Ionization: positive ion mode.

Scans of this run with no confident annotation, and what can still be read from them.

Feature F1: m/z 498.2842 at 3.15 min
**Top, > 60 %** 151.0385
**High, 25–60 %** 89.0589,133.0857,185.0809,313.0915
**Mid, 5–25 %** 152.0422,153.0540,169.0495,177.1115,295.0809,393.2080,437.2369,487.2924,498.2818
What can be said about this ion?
Ion formula probably C29H40NO6+. This scan alone may not settle the call. Estimated probability 0.72.

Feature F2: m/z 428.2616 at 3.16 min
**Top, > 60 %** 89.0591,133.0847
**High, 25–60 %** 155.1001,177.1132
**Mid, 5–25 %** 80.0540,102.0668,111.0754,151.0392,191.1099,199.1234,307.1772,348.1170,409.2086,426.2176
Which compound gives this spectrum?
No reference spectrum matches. No formula scored well. Low-mass fragments fit 89.0591 C4H9O2+.

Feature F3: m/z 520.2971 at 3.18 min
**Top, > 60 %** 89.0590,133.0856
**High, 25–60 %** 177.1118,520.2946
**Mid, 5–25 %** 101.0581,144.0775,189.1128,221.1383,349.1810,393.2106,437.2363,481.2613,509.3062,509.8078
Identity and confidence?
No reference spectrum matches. No formula scored well. Low-mass fragments fit 133.0856 C6H13O3+, 89.0590 C4H9O2+.

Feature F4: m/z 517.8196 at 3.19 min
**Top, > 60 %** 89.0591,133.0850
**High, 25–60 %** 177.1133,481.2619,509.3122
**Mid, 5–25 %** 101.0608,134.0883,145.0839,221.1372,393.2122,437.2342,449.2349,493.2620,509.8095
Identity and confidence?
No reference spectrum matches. No formula scored well. Low-mass fragments fit 89.0591 C4H9O2+.

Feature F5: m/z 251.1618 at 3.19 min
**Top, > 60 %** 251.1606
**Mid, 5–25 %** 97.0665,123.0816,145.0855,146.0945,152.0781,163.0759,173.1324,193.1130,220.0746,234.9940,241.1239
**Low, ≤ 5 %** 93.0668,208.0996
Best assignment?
Ion formula probably C13H24NaO3+. This scan alone may not settle the call.

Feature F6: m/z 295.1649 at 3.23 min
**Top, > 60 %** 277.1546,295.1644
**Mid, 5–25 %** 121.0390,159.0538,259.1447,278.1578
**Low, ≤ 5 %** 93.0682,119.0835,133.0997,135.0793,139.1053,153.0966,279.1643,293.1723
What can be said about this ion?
C15H23N2O4+; most likely C15H22N2O4 as [M+H]+. No structure assigned. This scan alone may not settle the call. Estimated probability 0.77.

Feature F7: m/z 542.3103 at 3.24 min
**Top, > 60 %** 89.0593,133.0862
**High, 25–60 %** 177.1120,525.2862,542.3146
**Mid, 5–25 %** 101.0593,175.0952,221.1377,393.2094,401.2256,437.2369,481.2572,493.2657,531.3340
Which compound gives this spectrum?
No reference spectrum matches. No formula scored well. Low-mass fragments fit 133.0862 C6H13O3+, 89.0593 C4H9O2+.

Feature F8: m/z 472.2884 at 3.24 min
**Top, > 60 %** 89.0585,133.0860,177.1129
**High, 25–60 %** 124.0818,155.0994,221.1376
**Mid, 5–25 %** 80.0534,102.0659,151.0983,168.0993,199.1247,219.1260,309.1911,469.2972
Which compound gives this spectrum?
Ion formula probably C24H42NO8+. This scan alone may not settle the call.

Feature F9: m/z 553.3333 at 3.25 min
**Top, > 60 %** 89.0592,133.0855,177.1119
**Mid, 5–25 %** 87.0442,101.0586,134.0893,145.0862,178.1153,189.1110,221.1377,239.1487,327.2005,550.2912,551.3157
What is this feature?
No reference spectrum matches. No formula scored well. Low-mass fragments fit 145.0862 C7H13O3+, 133.0855 C6H13O3+, 89.0592 C4H9O2+, 87.0442 C4H7O2+.

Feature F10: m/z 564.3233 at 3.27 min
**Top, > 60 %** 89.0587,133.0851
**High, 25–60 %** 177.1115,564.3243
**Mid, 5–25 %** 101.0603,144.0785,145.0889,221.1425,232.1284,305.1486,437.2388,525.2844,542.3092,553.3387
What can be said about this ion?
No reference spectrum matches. No formula scored well.

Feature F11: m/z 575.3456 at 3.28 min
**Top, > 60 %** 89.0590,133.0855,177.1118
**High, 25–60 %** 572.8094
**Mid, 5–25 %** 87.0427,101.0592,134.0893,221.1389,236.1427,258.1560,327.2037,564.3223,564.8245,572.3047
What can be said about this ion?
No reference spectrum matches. No formula scored well. Low-mass fragments fit 133.0855 C6H13O3+, 89.0590 C4H9O2+.

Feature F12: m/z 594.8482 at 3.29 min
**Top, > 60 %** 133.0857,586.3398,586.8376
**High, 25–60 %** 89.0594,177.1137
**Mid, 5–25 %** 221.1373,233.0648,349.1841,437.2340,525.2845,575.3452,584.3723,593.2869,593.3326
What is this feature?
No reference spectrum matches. No formula scored well. Low-mass fragments fit 133.0857 C6H13O3+, 89.0594 C4H9O2+.

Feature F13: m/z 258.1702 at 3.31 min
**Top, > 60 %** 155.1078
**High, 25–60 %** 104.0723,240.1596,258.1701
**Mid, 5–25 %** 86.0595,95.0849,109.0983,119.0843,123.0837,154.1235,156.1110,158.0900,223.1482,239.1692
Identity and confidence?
Peaks explained: 240.1596 C13H22NO3+, 95.0849 C7H11+, 86.0595 C4H8NO+. The ion is C13H24NO4+.

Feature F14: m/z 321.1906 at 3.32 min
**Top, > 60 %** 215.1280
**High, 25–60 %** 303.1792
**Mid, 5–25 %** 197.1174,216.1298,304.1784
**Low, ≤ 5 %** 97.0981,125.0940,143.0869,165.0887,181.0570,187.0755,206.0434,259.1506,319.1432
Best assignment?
Ion formula probably C15H29O7+. This ion alone may not settle the call. Estimated probability 0.79.

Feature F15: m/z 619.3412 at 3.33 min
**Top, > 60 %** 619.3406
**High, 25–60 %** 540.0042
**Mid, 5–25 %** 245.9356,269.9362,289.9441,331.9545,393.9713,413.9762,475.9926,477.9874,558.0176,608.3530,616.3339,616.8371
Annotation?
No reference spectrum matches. No formula scored well.

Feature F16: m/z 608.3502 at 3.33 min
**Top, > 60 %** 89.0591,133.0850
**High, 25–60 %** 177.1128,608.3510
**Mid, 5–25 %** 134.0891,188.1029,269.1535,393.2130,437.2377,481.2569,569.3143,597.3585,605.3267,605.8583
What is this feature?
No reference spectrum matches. No formula scored well. Low-mass fragments fit 89.0591 C4H9O2+.

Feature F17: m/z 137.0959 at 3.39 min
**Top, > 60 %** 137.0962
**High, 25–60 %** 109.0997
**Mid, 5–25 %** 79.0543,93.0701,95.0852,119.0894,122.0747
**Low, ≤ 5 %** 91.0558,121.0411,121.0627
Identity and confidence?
The ion is C9H13O+. This scan alone may not settle the call.

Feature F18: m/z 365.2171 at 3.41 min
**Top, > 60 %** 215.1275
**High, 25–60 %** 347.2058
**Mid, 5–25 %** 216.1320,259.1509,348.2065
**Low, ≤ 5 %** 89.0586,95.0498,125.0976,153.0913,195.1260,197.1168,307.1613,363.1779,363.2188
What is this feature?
Ion formula probably C17H33O8+. This ion alone may not settle the call. Estimated probability 0.73.

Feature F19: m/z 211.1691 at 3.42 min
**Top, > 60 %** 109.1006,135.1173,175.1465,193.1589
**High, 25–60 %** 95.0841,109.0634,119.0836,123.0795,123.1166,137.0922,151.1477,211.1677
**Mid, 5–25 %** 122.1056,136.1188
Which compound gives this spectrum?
C13H23O2+; most likely C13H22O2 as [M+H]+. No structure assigned. This scan alone may not settle the call. Estimated probability 0.78.

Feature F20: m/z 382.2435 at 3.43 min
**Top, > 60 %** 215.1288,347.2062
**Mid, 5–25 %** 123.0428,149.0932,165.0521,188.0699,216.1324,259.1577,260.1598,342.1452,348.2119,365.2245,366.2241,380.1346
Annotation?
The ion is C17H36NO8+. This scan alone may not settle the call.

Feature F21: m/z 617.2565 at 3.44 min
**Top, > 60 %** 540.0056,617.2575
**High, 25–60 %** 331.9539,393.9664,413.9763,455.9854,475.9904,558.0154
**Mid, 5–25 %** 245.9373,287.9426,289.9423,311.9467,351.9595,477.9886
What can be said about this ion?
Ion formula probably C30H42NaO12+. This scan alone may not settle the call. Much of the strong signal is not assigned to this ion.

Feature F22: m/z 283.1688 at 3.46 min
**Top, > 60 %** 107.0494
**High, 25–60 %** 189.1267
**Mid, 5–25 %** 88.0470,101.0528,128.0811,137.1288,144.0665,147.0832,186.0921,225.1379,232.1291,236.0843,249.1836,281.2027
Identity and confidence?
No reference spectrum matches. Ranked ion formulas (unconfirmed): C19H23O2+ (30% of fragment height). Low-mass fragments fit 107.0494 C7H7O+.

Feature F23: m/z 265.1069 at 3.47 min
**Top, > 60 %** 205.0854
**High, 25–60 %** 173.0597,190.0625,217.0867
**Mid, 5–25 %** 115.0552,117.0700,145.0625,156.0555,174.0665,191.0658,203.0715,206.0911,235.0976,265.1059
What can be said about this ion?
The ion is C14H17O5+. This scan alone may not settle the call. Estimated probability 0.96.

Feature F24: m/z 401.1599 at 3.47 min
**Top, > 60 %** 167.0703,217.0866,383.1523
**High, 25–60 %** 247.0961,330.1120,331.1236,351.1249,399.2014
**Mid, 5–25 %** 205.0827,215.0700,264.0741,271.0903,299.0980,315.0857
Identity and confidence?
Peaks explained: 315.0857 C17H15O6+, 247.0961 C14H15O4+, 215.0700 C13H11O3+, 167.0703 C9H11O3+. Ion formula probably C22H25O7+.

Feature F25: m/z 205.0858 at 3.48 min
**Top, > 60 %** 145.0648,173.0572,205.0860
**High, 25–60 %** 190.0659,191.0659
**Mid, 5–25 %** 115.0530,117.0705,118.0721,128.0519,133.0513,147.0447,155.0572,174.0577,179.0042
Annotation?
The ion is C12H13O3+. This scan alone may not settle the call. Much of the strong signal is not assigned to this ion.

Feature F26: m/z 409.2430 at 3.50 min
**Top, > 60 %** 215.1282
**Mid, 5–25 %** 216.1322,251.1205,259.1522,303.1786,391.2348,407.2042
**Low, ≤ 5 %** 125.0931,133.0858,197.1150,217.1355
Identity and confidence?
Tentatively C#CCOCCOCCOCCOCCOCCOCCOCCOCCO or a related isomer (C19H36O9, [M+H]+). This scan alone may not settle the call. Estimated probability 0.51.
Chance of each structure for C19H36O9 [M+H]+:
C#CCOCCOCCOCCOCCOCCOCCOCCOCCO 0.35
CC(C)=CC(=O)OCCOCCOCCOCCOCCOCCOCCO 0.05
something else 0.60

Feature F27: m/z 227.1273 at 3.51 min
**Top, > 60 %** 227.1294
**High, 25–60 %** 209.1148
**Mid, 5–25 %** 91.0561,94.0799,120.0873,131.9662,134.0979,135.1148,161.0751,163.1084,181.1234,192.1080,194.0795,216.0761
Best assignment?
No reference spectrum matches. No formula scored well.

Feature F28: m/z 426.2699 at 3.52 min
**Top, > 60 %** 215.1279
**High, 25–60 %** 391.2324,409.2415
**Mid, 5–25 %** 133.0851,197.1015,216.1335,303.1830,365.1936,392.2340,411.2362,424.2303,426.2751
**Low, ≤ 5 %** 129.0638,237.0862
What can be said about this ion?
C19H40NO9+; most likely C19H36O9 as [M+NH4]+. No structure assigned. This scan alone may not settle the call. Estimated probability 0.83.
Chance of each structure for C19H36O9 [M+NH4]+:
O=C(O)CCCCCCCC(=O)OCCOCCOCCOCCOCCO (in silico) 0.16
something else 0.84

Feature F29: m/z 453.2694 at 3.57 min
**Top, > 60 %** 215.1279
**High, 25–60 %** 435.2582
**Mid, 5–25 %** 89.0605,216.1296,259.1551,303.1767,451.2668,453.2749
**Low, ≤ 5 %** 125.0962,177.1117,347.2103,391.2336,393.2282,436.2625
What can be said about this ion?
C21H41O10+; most likely C21H40O10 as [M+H]+. No structure assigned. This scan alone may not settle the call. Estimated probability 0.79.
Chance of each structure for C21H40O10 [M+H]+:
O=C(O)CCCCCCCC(=O)OCCOCCOCCOCCOCCOCCO (in silico) 0.15
something else 0.85
